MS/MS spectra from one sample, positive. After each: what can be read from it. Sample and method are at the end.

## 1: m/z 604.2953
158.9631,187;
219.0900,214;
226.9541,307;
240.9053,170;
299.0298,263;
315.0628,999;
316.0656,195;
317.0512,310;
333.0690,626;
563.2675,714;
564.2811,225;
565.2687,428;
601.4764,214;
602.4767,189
Candidate ion formulas, none certain: C28H46NO13+ 0.11. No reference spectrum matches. Observed at 532 s.

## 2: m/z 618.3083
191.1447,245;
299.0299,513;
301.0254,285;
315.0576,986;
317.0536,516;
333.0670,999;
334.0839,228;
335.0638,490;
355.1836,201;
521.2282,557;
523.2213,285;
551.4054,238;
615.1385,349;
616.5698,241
Candidate ion formulas, none certain: C29H48NO13+ 0.09. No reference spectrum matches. Observed at 534 s.

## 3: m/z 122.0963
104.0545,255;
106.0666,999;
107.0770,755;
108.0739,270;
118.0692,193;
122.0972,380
Ion formula C8H12N+; adduct and structure open. This scan alone may not settle the call. Observed at 525 s.

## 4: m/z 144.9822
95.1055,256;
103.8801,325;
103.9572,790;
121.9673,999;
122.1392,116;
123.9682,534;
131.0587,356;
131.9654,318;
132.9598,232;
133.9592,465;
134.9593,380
Reads as inorganic or metal-containing ion. Estimated probability 0.80. Observed at 537 s.

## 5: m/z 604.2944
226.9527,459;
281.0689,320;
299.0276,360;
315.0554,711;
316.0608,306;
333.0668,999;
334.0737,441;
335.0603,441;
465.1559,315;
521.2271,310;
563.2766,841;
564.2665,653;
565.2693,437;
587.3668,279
Candidate ion formulas, none certain: C28H46NO13+ 0.25. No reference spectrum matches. Observed at 533 s.

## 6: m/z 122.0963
106.0670,564 C7H8N+;
107.0188,112;
107.0737,999;
108.0801,126 C7H10N+;
120.0776,114;
122.0975,134 C8H12N+ (precursor)
Tentatively N,N-Dimethylaniline, CN(C)c1ccccc1 (C8H11N, [M+H]+). Likely class: Pyridines and derivatives. Estimated probability 0.59. Observed at 532 s.
Ranked candidates for C8H11N [M+H]+: N,N-Dimethylaniline, CN(C)c1ccccc1: 0.59 | 2,4,6-Trimethylpyridine, Cc1cc(C)nc(C)c1: 0.05 | something else: 0.36

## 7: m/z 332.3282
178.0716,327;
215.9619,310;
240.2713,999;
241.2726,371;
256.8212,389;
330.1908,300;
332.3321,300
[M]+ of C23H42N; a weak lead is Benzyl-dimethyl-tetradecylammonium, CCCCCCCCCCCCCC[N+](C)(C)Cc1ccccc1 or something close to it. Observed at 543 s.

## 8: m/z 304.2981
177.8916,101;
212.2388,999 C14H30N+;
213.2482,142;
226.9891,67;
257.1251,130;
261.1326,112;
269.9871,60;
288.1617,201;
289.1728,168
Best ion formula, uncertain: C21H38N+. Likely class: Benzene and substituted derivatives. Estimated probability 0.85. Observed at 538 s.

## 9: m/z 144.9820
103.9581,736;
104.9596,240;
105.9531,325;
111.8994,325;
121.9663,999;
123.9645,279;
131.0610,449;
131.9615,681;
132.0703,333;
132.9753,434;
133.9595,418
Reads as inorganic or metal-containing ion. This scan alone may not settle the call. Estimated probability 0.78. Observed at 535 s.

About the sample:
Acquired on: maXis
Sample metadata: material: natural product library compound MLS001142796; run type: standard; method: Bruker maXis qTOF, positive ESI, C18 reversed phase LC-MS/MS
Dataset: NIH Natural Products Library
Repository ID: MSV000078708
